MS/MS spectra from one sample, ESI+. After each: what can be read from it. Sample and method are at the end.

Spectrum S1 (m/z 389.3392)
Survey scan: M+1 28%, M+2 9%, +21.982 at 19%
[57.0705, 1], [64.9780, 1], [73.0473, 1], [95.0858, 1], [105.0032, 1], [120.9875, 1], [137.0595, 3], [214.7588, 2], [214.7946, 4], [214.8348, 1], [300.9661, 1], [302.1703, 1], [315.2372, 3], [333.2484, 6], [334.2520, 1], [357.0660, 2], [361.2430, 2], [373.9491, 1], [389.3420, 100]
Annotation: By mass alone: 95.0858 C7H11+, 57.0705 C4H9+. RT 10.4 min. CE 40.

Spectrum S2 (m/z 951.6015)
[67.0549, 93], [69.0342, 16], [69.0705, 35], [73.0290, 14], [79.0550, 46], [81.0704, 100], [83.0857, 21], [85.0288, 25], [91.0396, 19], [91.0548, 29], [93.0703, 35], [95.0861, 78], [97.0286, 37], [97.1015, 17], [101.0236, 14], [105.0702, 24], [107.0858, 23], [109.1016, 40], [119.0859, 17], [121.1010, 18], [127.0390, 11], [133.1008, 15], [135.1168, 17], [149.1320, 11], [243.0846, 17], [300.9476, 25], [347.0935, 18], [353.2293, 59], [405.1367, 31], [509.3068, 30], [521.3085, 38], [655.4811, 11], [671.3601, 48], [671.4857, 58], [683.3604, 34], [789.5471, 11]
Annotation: By mass alone: 109.1016 C8H13+, 97.0286 C5H5O2+, 95.0861 C7H11+, 93.0703 C7H9+, 81.0704 C6H9+, 79.0550 C6H7+, 69.0705 C5H9+, 67.0549 C5H7+. The spectrum may be mixed. RT 10.4 min. CE 40.

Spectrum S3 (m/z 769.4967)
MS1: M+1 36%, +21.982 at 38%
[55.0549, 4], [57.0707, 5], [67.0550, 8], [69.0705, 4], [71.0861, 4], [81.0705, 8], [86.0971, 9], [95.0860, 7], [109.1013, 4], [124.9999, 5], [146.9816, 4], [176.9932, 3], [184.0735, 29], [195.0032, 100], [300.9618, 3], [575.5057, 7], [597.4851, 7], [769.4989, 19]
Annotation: Fragments: 195.0032 C3H9NaO6P+, 81.0705 C6H9+. C40H75NaO10P+; most likely C40H75O10P as [M+Na]+. No structure assigned. Likely class: Glycerophospholipids. RT 10.4 min. CE 40.

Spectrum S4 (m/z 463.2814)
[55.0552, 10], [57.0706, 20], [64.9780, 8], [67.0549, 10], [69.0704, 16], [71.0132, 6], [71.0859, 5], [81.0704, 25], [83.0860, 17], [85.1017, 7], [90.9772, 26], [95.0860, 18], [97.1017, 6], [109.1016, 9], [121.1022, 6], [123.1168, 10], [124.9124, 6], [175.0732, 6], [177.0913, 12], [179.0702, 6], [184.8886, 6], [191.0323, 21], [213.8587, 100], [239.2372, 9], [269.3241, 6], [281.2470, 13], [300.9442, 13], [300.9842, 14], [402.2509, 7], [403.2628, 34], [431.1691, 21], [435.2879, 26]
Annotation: Precursor loses C2H4O2 to 403.2628. Tentative composition C28H40NaO4+. Another ion of the same compound would help confirm this. The spectrum may be mixed. RT 10.4 min. CE 40.

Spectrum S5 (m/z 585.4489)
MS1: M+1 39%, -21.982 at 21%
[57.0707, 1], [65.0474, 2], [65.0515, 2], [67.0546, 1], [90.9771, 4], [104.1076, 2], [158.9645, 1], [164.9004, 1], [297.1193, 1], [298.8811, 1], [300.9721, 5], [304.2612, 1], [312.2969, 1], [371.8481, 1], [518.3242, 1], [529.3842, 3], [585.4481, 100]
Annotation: By mass alone: 104.1076 C5H14NO+, 67.0546 C5H7+, 57.0707 C4H9+. Often a marker: 104.1076 (choline); isomers are possible. RT 10.4 min. CE 40.

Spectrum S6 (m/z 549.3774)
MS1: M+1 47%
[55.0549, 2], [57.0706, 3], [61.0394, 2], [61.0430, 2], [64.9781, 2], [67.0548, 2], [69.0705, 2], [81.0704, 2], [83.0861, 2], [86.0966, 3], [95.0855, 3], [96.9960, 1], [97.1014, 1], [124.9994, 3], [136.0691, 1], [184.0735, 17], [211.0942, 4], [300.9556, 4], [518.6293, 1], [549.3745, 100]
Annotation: By mass alone: 95.0855 C7H11+, 86.0966 C5H12N+, 83.0861 C6H11+, 81.0704 C6H9+, 69.0705 C5H9+, 67.0548 C5H7+, 57.0706 C4H9+, 55.0549 C4H7+. RT 10.5 min. CE 40.

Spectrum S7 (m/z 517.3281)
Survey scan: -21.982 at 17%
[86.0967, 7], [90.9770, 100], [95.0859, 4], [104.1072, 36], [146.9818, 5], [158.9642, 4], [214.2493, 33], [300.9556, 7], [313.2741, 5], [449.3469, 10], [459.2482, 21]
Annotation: By mass alone: 104.1072 C5H14NO+, 86.0967 C5H12N+. Often a marker: 104.1072 (choline); isomers are possible. RT 10.5 min. CE 40.

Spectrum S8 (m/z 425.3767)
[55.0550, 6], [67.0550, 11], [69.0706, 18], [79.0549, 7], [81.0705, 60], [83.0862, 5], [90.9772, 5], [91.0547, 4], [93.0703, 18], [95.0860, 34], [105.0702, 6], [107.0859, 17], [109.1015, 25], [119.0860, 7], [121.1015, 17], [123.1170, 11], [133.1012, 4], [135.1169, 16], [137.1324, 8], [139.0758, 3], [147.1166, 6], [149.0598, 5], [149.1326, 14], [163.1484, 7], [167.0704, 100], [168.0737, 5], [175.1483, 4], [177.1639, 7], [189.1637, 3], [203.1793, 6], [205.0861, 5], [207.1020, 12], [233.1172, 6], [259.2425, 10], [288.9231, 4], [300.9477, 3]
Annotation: By mass alone: 135.1169 C10H15+, 121.1015 C9H13+, 109.1015 C8H13+, 107.0859 C8H11+, 95.0860 C7H11+, 93.0703 C7H9+, 81.0705 C6H9+, 69.0706 C5H9+. The spectrum may be mixed. RT 10.5 min. CE 40.

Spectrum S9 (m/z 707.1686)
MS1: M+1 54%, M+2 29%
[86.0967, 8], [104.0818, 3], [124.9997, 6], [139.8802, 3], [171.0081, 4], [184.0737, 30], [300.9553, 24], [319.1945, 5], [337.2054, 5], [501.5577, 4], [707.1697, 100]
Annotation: By mass alone: 104.0818 C3H10N3O+, 86.0967 C5H12N+. RT 10.5 min. CE 40.

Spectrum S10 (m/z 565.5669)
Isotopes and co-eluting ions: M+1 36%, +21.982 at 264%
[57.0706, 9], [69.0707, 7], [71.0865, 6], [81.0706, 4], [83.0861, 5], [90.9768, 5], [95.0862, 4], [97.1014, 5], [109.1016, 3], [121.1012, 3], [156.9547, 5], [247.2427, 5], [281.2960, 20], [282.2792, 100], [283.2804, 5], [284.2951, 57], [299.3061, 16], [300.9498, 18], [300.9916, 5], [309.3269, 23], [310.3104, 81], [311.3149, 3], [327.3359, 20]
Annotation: Assigned ions: 310.3104 C20H40NO+, 309.3269 C20H41N2+, 299.3061 C18H39N2O+, 284.2951 C18H38NO+, 282.2792 C18H36NO+, 281.2960 C18H37N2+. [M+H]+ of C36H72N2O2; a weak lead is N-[2-(hexadecanoylamino)ethyl]octadecanamide, CCCCCCCCCCCCCCCCCC(=O)NCCNC(=O)CCCCCCCCCCCCCCC or something close to it. RT 10.5 min. CE 40.
Structure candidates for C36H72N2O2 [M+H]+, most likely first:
N-[2-(hexadecanoylamino)ethyl]octadecanamide, CCCCCCCCCCCCCCCCCC(=O)NCCNC(=O)CCCCCCCCCCCCCCC 0.41
something else 0.59

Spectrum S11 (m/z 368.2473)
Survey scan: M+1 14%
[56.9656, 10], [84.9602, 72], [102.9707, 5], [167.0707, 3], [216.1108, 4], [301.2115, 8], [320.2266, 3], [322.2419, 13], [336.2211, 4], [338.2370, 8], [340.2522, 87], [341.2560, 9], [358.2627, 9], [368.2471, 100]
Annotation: Precursor loses CO to 340.2522, CH2O2 to 322.2419. RT 10.5 min. CE 40.

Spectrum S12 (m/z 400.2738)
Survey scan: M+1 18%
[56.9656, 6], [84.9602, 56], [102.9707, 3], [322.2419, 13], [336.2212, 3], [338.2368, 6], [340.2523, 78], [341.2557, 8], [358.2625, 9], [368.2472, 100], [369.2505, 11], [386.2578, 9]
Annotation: Precursor loses CH4O to 368.2472, C2H4O2 to 340.2523. RT 10.5 min. CE 40.

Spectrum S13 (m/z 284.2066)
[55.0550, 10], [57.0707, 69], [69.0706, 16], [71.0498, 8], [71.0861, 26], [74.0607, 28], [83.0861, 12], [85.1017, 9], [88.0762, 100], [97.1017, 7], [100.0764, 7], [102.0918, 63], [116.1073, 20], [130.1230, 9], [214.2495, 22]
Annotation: Tentative composition C12H30NO6+. The call may need more than this one scan. The spectrum may be mixed. RT 10.5 min. CE 40.

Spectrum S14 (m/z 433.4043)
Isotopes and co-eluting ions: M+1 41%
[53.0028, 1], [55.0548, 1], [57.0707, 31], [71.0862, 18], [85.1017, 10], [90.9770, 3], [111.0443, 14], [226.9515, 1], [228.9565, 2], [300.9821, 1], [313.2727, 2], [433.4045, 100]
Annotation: Peaks explained: 71.0862 C5H11+, 57.0707 C4H9+. C29H53O2+; most likely C29H52O2 as [M+H]+. No structure assigned. RT 10.5 min. CE 40.
Structure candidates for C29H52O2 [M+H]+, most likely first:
5-Tricosyl-1,3-benzenediol, CCCCCCCCCCCCCCCCCCCCCCCc1cc(O)cc(O)c1 0.30
something else 0.70

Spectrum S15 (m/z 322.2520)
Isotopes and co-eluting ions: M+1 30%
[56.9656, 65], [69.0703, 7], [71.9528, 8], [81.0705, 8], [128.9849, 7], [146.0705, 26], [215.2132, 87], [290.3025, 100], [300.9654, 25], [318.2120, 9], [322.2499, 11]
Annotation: By mass alone: 81.0705 C6H9+, 69.0703 C5H9+. RT 10.5 min. CE 40.

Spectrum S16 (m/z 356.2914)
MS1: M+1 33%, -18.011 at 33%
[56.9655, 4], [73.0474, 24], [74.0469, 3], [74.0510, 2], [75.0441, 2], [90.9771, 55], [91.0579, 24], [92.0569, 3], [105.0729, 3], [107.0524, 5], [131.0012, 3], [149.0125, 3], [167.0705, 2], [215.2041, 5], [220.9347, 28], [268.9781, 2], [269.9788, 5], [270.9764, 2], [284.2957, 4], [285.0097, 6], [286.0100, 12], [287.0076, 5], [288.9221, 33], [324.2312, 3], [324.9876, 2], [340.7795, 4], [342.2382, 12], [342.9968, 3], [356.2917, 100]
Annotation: Tentative composition C22H39NNaO+. Another ion of the same compound would help confirm this. Some main peaks are unassigned, so the spectrum may be mixed. RT 10.5 min. CE 40.

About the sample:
Organism or sample type: Triticum aestivum
Acquired on: Thermo Q Exactive HF-X Orbitrap
Sample: extract: 80% methanol; strain: Zhengmai 7698; method: positive polarity, C18; material: grain; chromatography: Reversed phase; Thermo Hypersil GOLD C18 (100 x 2.1mm, 1.9um); sample source: wheat grains
Study: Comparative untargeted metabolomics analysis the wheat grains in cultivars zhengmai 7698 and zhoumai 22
